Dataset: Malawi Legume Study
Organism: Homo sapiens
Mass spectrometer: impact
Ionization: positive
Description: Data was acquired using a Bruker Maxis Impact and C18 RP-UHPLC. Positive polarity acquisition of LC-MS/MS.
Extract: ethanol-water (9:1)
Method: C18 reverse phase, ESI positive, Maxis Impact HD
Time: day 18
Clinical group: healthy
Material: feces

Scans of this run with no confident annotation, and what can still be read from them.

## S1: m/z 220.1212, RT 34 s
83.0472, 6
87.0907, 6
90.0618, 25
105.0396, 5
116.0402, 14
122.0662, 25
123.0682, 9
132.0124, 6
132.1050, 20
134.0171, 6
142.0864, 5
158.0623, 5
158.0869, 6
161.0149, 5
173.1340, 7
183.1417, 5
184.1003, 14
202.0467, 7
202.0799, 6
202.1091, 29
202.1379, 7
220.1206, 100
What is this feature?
Losses from the precursor: 2 H2O to 184.1003. Small ions: 87.0907 C4H11N2+. No formula scored well. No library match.

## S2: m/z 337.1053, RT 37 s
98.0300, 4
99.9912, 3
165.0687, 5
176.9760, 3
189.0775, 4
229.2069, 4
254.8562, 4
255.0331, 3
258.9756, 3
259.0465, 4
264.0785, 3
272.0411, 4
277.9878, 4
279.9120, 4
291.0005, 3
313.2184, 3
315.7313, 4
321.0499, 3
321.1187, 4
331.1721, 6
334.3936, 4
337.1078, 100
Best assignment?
Best ion formula, uncertain: C18H18NaO5+. Another ion of the same compound would help confirm this.

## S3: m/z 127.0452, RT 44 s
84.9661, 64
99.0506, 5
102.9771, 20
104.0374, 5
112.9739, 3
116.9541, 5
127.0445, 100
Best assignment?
Reads as inorganic or metal-containing ion. (p = 0.80)

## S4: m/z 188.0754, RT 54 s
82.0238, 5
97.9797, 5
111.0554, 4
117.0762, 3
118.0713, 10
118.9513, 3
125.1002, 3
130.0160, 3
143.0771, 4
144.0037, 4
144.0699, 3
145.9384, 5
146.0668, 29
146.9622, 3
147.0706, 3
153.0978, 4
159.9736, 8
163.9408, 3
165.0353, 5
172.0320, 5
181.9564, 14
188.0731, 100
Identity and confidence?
Best ion formula, uncertain: C8H14NO2S+. This scan alone may not settle the call.

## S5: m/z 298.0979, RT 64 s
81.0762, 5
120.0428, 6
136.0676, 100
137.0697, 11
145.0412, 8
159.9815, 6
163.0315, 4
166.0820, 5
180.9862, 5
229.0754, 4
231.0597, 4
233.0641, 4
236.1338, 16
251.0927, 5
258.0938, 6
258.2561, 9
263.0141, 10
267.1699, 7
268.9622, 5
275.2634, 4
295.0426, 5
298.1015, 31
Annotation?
Best ion formula, uncertain: C11H16N5O3S+. Class: Benzene and substituted derivatives. (p = 0.86).
Chance of each structure for C11H15N5O3S [M+H]+: 5'-methylthioadenosine, CSCC1OC(n2cnc3c(N)ncnc32)C(O)C1O (0.10) | something else (0.90)
Assigned peaks: m/z 159.9815 C3H2N3O3S+ | m/z 163.0315 C8H7N2S+ | m/z 229.0754 C8H13N4O2S+ loss of C3H3NO

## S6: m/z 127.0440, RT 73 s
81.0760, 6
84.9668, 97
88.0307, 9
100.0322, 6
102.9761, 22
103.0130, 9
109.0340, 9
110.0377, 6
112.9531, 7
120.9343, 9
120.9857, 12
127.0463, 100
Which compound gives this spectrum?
Reads as inorganic or metal-containing ion. (p = 0.80)

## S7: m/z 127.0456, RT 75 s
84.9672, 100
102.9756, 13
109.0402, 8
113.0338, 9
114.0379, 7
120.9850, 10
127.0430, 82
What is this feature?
Reads as inorganic or metal-containing ion. (p = 0.80)

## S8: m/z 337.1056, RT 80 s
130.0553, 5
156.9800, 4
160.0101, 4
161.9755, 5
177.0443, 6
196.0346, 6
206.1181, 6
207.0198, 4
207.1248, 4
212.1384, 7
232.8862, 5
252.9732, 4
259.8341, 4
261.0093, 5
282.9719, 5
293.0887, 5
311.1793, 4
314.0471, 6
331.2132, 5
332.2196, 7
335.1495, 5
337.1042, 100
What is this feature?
Best ion formula, uncertain: C18H18NaO5+. Another ion of the same compound would help confirm this.

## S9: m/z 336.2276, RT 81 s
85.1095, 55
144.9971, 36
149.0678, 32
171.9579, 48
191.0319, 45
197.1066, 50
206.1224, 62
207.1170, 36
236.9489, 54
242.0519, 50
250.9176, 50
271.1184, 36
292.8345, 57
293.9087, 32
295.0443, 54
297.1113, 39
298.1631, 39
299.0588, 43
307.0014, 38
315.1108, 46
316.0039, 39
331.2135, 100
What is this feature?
Composition C18H30N3O3+; not identified further. This scan alone may not settle the call. Some main peaks are unassigned, so the spectrum may be mixed.

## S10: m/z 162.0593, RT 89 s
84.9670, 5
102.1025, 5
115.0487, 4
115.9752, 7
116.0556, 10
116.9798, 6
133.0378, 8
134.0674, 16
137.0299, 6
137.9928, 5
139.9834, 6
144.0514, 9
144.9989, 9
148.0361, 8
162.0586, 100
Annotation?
Composition C6H12NO2S+; not identified further. This scan alone may not settle the call.

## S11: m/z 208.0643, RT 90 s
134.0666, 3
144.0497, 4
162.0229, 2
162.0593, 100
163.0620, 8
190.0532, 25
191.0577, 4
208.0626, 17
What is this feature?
Likely formula C7H13NO4S ([M+H]+, ion C7H14NO4S+). Class: Carboxylic acids and derivatives. This scan alone may not settle the call. (p = 0.77).
Assigned peaks: m/z 162.0593 C6H12NO2S+ loss of CH2O2 | m/z 190.0532 C7H12NO3S+ loss of H2O | m/z 208.0626 C7H14NO4S+ (precursor)

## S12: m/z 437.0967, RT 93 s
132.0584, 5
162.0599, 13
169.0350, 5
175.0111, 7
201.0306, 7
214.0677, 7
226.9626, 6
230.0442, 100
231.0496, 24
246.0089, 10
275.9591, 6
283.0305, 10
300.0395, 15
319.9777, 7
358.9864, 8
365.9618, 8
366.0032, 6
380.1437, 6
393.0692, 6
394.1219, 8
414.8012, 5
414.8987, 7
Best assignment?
Best ion formula, uncertain: C20H18N2NaO8+. This scan alone may not settle the call. (p = 0.81).
Assigned peaks: m/z 169.0350 C4H9O7+ | m/z 175.0111 C6H4N2NaO3+

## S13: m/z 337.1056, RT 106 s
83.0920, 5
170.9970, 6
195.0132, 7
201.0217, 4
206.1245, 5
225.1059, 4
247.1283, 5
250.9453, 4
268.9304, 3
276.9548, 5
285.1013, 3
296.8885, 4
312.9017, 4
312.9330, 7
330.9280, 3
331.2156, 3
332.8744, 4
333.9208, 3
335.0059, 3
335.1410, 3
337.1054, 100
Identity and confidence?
Composition C18H18NaO5+; not identified further. Another ion of the same compound would help confirm this.

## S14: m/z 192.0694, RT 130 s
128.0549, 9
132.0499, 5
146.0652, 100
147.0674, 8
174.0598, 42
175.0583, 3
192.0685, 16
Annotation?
Best ion formula, uncertain: C7H14NO3S+. This scan alone may not settle the call.

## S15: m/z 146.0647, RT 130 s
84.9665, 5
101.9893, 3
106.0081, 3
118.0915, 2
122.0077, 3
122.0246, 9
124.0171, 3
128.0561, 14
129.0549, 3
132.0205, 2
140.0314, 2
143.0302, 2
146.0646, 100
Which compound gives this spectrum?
Best ion formula, uncertain: C6H12NOS+. This scan alone may not settle the call.
